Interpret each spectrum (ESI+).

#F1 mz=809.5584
mass=133.084, height=16 C6H13O3+
mass=184.072, height=27
mass=427.210, height=141
mass=428.209, height=34
mass=429.206, height=14
mass=809.557, height=999 precursor
Call: C40H82NaO14+; most likely C40H82O14 as [M+Na]+. No structure assigned. This ion alone may not settle the call. RT 553 s.

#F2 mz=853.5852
mass=133.084, height=8 C6H13O3+
mass=177.113, height=9 C8H17O4+
mass=311.292, height=7 C20H39O2+
mass=849.637, height=5
mass=850.639, height=6
mass=853.586, height=999 precursor
Call: C42H86NaO15+; most likely C42H86O15 as [M+Na]+. No structure assigned. This ion alone may not settle the call. RT 554 s.

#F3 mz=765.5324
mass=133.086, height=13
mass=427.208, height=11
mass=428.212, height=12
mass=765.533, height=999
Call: Ion formula C38H78NaO13+; adduct and structure open. This ion alone may not settle the call. RT 554 s.

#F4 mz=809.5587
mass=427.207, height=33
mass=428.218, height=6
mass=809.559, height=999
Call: C40H82NaO14+; most likely C40H82O14 as [M+Na]+. No structure assigned. This ion alone may not settle the call. RT 555 s.

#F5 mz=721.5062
mass=309.283, height=8
mass=311.293, height=11 C20H39O2+
mass=721.507, height=999 precursor
Call: C36H74NaO12+; most likely C36H74O12 as [M+Na]+. No structure assigned. This ion alone may not settle the call. RT 556 s.

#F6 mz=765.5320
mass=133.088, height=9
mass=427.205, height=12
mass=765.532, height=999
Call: Ion formula C38H78NaO13+; adduct and structure open. This ion alone may not settle the call. RT 556 s.

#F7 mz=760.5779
mass=117.092, height=159 C6H13O2+
mass=133.086, height=999 C6H13O3+
mass=134.090, height=122
mass=177.113, height=847 C8H17O4+
mass=178.116, height=140
mass=184.073, height=291
mass=197.226, height=188 C14H29+
mass=221.138, height=290 C10H21O5+
mass=265.165, height=181 C12H25O6+
mass=285.279, height=203 C18H37O2+
mass=329.304, height=199 C20H41O3+
mass=743.552, height=223 C38H79O13+
mass=744.555, height=199 C37H78NO13+
mass=760.578, height=523 precursor
Call: [M+NH4]+ of C38H78O13; a weak lead is CCCCCCCCCCCCCCOCCOCCOCCOCCOCCOCCOCCOCCOCCOCCOCCOCCO or something close to it. RT 558 s.
Candidates for C38H78O13 [M+NH4]+, with the chance of each: 0.38 CCCCCCCCCCCCCCOCCOCCOCCOCCOCCOCCOCCOCCOCCOCCOCCOCCO; 0.62 not listed

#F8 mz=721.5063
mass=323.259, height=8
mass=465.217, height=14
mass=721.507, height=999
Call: Tentative composition C36H74NaO12+. This ion alone may not settle the call. RT 559 s.

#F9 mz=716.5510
mass=117.093, height=106 C6H13O2+
mass=133.086, height=999 C6H13O3+
mass=141.163, height=70 C10H21+
mass=175.095, height=93 C8H15O4+
mass=177.112, height=730 C8H17O4+
mass=197.226, height=165 C14H29+
mass=221.138, height=176 C10H21O5+
mass=285.278, height=267 C18H37O2+
mass=329.305, height=123 C20H41O3+
mass=353.216, height=68 C16H33O8+
mass=503.301, height=105 C22H47O12+
mass=699.521, height=362 C36H75O12+
mass=700.526, height=111
mass=716.550, height=391 precursor
Call: C36H78NO12+; most likely C36H74O12 as [M+NH4]+. No structure assigned. RT 560 s.
Candidates for C36H74O12 [M+NH4]+, with the chance of each: 0.43 CCCCCCCCCCCCCCOCCOCCOCCOCCOCCOCCOCCOCCOCCOCCOCCO; 0.57 not listed

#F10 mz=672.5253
mass=117.090, height=94 C6H13O2+
mass=133.086, height=999 C6H13O3+
mass=134.089, height=102
mass=141.163, height=91 C10H21+
mass=177.112, height=767 C8H17O4+
mass=197.225, height=190 C14H29+
mass=221.137, height=177 C10H21O5+
mass=265.162, height=100 C12H25O6+
mass=285.277, height=282 C18H37O2+
mass=329.303, height=155 C20H41O3+
mass=459.279, height=102 C20H43O11+
mass=655.500, height=320 C34H71O11+
mass=656.504, height=148
mass=672.525, height=305 precursor
Call: [M+NH4]+ of C34H70O11; a weak lead is CCCCCCCCCCCCCCOCCOCCOCCOCCOCCOCCOCCOCCOCCOCCO or something close to it. RT 562 s.
Candidates for C34H70O11 [M+NH4]+, with the chance of each: 0.51 CCCCCCCCCCCCCCOCCOCCOCCOCCOCCOCCOCCOCCOCCOCCO; 0.49 not listed

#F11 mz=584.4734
mass=117.091, height=98 C6H13O2+
mass=133.086, height=999 C6H13O3+
mass=134.089, height=120
mass=177.111, height=610 C8H17O4+
mass=197.226, height=165 C14H29+
mass=221.137, height=105 C10H21O5+
mass=283.175, height=135 C12H27O7+
mass=285.278, height=200 C18H37O2+
mass=311.293, height=121 C20H39O2+
mass=329.304, height=125
mass=371.228, height=360 C16H35O9+
mass=515.263, height=118
mass=567.443, height=264 C30H63O9+
mass=568.451, height=142
Call: [M+NH4]+ of C30H62O9; a weak lead is CCCCCCCCCCCCCCOCCOCCOCCOCCOCCOCCOCCOCCO or something close to it. Class: Organooxygen compounds. RT 566 s.
Candidates for C30H62O9 [M+NH4]+, with the chance of each: 0.51 CCCCCCCCCCCCCCOCCOCCOCCOCCOCCOCCOCCOCCO; 0.49 not listed

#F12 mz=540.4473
mass=89.058, height=81
mass=133.086, height=999
mass=134.090, height=70
mass=177.112, height=497
mass=178.117, height=118
mass=195.123, height=77 C8H19O5+
mass=197.225, height=216 C14H29+
mass=221.137, height=114
mass=241.252, height=77 C16H33O+
mass=283.175, height=126 C12H27O7+
mass=285.278, height=245 C18H37O2+
mass=327.201, height=291 C14H31O8+
mass=523.422, height=204 C28H59O8+
mass=524.423, height=123
Call: C28H62NO8+; most likely C28H58O8 as [M+NH4]+. No structure assigned. A better scan would help confirm this. RT 568 s.
Candidates for C28H58O8 [M+NH4]+, with the chance of each: 0.39 CCCCCCCCCCCCCCOCCOCCOCCOCCOCCOCCOCCO; 0.61 not listed

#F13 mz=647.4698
mass=133.087, height=10 C6H13O3+
mass=177.108, height=11
mass=527.391, height=58
mass=528.392, height=12
mass=567.383, height=13
mass=647.470, height=999 precursor
Call: C33H68NaO10+; most likely C33H68O10 as [M+Na]+. No structure assigned. A better scan would help confirm this. RT 577 s.
Candidates for C33H68O10 [M+Na]+, with the chance of each: 0.28 CCCCCCCCCCCCCCCOCCOCCOCCOCCOCCOCCOCCOCCOCCO; 0.08 CCCCCCCCCCCCCOCCOCCOCCOCCOCCOCCOCCOCCOCCOCC; 0.04 CCCCCCCCCCCCOCC(C)OCC(C)OCC(C)OCCOCCOCCOCCOCCOCCO; 0.60 not listed

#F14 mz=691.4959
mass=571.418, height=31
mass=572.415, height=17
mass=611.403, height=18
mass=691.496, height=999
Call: Tentative composition C35H72NaO11+. A better scan would help confirm this. RT 578 s.

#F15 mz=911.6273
mass=133.086, height=8 C6H13O3+
mass=177.112, height=13 C8H17O4+
mass=221.136, height=7 C10H21O5+
mass=810.570, height=6
mass=811.561, height=5
mass=907.679, height=6
mass=908.689, height=11
mass=911.627, height=999 precursor
Call: C45H92NaO16+; most likely C45H92O16 as [M+Na]+. No structure assigned. This ion alone may not settle the call. RT 580 s.

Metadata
Species named by the depositors: Homo sapiens
Mass spectrometer: maXis
Preparation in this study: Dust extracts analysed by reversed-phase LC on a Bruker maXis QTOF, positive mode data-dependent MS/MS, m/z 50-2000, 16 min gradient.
Material: child mattress dust
Health: no asthma
Dataset: Mattress Dust
Repository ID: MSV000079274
